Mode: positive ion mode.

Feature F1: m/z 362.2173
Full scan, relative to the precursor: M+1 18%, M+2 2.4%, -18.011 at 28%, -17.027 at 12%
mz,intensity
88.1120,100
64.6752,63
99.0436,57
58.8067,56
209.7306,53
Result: Best ion formula, uncertain: C17H32NO7+. A better scan would help confirm this. Some main peaks are unassigned, so the spectrum may be mixed. It comes off at 19.0 min. CE 30.

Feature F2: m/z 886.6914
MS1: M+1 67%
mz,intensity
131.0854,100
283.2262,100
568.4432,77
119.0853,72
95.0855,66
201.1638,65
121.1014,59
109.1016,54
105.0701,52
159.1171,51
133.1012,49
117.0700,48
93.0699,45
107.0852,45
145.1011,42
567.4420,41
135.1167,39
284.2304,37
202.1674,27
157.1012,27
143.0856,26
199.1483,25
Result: Peaks explained: 283.2262 C17H31O3+, 131.0854 C10H11+, 119.0853 C9H11+, 95.0855 C7H11+. Best ion formula, uncertain: C57H92NO6+. Likely class: Glycerolipids. Confidence 0.89. It comes off at 19.0 min. CE 30.

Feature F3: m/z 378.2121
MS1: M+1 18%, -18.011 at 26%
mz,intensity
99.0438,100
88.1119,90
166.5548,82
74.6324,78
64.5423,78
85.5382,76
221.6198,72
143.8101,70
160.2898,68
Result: Best ion formula, uncertain: C17H32NO8+. A better scan would help confirm this. Some main peaks are unassigned, so the spectrum may be mixed. It comes off at 19.0 min. CE 30.

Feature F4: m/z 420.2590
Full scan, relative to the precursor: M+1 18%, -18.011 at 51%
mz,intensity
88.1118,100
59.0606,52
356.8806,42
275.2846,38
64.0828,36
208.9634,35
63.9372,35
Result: Best ion formula, uncertain: C20H38NO8+. A better scan would help confirm this. Some main peaks are unassigned, so the spectrum may be mixed. It comes off at 19.0 min. CE 30.

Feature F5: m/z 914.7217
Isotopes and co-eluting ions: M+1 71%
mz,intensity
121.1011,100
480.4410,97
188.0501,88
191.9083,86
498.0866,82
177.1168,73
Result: Best ion formula, uncertain: C59H96NO6+. A better scan would help confirm this. It comes off at 19.0 min. CE 30.

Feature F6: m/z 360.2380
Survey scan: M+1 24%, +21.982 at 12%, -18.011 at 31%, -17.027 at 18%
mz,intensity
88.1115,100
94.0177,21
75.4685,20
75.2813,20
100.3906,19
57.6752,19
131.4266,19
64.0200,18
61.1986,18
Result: Best ion formula, uncertain: C18H34NO6+. A better scan would help confirm this. Some main peaks are unassigned, so the spectrum may be mixed. It comes off at 19.0 min. CE 30.

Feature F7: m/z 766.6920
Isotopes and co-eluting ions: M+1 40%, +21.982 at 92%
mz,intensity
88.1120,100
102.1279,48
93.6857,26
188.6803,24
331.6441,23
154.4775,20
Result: Best ion formula, uncertain: C47H92NO6+. Confidence 0.66. It comes off at 19.0 min. CE 30.

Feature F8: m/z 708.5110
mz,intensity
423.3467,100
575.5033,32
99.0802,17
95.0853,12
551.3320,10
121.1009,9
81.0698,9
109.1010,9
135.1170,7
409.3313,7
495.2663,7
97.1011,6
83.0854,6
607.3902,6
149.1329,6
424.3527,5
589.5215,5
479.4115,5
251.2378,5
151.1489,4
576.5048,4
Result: Small ions: 135.1170 C10H15+, 121.1009 C9H13+, 109.1010 C8H13+, 99.0802 C6H11O+, 97.1011 C7H13+, 95.0853 C7H11+, 83.0854 C6H11+, 81.0698 C6H9+. Candidate ion formulas, none certain: C44H71NO4P+ (score 0.19, explains 88%). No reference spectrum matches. The spectrum may be mixed. It comes off at 19.0 min. CE 30.

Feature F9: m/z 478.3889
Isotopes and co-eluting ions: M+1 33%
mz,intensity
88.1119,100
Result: Composition C29H52NO4+; not identified further. Likely class: Steroids and steroid derivatives. A better scan would help confirm this. Confidence 0.91. It comes off at 19.0 min. CE 30.

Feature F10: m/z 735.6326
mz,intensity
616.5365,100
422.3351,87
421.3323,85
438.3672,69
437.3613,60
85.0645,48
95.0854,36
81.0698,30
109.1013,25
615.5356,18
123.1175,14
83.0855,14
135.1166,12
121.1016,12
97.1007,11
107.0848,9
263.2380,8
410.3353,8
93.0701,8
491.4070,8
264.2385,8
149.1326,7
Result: Composition C45H84NO6+; not identified further. The selected precursor is its M+1 isotope peak. It comes off at 19.0 min. CE 30.

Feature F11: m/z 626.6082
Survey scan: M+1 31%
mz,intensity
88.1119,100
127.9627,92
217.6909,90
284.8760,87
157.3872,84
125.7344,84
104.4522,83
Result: Best ion formula, uncertain: C39H80NO4+. Some main peaks are unassigned, so the spectrum may be mixed. It comes off at 19.0 min. CE 30.

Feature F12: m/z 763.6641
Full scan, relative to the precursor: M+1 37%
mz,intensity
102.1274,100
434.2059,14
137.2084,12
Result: Best ion formula, uncertain: C47H88NO6+. The selected precursor is its M+1 isotope peak. Confidence 0.70. It comes off at 19.0 min. CE 30.

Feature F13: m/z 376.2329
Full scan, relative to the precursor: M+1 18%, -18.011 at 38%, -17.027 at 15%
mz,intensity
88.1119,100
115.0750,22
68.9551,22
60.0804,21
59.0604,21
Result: Best ion formula, uncertain: C18H34NO7+. This ion alone may not settle the call. Confidence 0.71. It comes off at 19.0 min. CE 30.

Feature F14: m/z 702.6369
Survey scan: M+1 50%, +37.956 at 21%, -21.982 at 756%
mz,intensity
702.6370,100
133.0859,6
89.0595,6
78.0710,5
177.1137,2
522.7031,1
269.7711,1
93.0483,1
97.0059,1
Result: Likely the lipid Cer 43:1;O3 (C43H85NO4, [M+Na]+). This ion alone may not settle the call. Confidence 0.82. It comes off at 19.0 min. CE 30.

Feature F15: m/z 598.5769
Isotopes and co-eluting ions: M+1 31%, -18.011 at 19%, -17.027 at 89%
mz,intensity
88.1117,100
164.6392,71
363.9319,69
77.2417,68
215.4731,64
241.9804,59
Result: Best ion formula, uncertain: C37H76NO4+. Some main peaks are unassigned, so the spectrum may be mixed. It comes off at 19.0 min. CE 30.

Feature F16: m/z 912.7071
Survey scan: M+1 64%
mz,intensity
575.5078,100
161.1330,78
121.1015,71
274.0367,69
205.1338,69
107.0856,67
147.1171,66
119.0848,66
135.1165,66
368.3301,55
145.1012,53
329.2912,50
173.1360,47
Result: Composition C59H94NO6+; not identified further. Likely class: Glycerolipids. A better scan would help confirm this. Confidence 0.98. It comes off at 19.0 min. CE 30.

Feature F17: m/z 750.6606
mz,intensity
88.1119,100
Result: Best ion formula, uncertain: C46H88NO6+. A better scan would help confirm this. Confidence 0.75. The spectrum may be mixed. It comes off at 19.0 min. CE 30.

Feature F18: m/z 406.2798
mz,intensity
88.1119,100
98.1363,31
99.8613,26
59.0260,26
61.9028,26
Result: Best ion formula, uncertain: C20H40NO7+. A better scan would help confirm this. Some main peaks are unassigned, so the spectrum may be mixed. The spectrum may be mixed. It comes off at 19.0 min. CE 30.

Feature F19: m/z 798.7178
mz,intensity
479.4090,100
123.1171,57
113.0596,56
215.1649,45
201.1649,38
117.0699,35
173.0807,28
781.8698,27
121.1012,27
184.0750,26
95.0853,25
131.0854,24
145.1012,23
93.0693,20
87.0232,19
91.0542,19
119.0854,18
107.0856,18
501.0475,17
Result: Small ions: 173.0807 C8H13O4+, 145.1012 C11H13+, 131.0854 C10H11+, 121.1012 C9H13+, 117.0699 C9H9+, 113.0596 C6H9O2+, 95.0853 C7H11+, 93.0693 C7H9+. Formula: undetermined. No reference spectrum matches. The spectrum may be mixed. It comes off at 19.0 min. CE 30.

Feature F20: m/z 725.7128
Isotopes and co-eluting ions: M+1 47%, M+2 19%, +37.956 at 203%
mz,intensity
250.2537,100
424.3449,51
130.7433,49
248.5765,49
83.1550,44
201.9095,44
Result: Best ion formula, uncertain: C45H93N2O4+. A better scan would help confirm this. Some main peaks are unassigned, so the spectrum may be mixed. It comes off at 19.0 min. CE 30.

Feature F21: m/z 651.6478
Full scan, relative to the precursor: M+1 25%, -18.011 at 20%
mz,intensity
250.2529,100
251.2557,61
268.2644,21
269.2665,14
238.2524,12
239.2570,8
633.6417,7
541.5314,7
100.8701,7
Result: [M+H]+ of Cer 42:1;O2, C42H83NO3. The selected precursor is its M+1 isotope peak. Confidence 0.90. It comes off at 19.0 min. CE 30.

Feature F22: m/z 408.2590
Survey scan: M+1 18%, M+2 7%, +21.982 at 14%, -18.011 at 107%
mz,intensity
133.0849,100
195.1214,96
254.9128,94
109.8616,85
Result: Best ion formula, uncertain: C19H38NO8+. A better scan would help confirm this. Confidence 0.86. It comes off at 19.0 min. CE 30.

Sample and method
MS platform: Thermo Orbitrap ID-X Tribrid
This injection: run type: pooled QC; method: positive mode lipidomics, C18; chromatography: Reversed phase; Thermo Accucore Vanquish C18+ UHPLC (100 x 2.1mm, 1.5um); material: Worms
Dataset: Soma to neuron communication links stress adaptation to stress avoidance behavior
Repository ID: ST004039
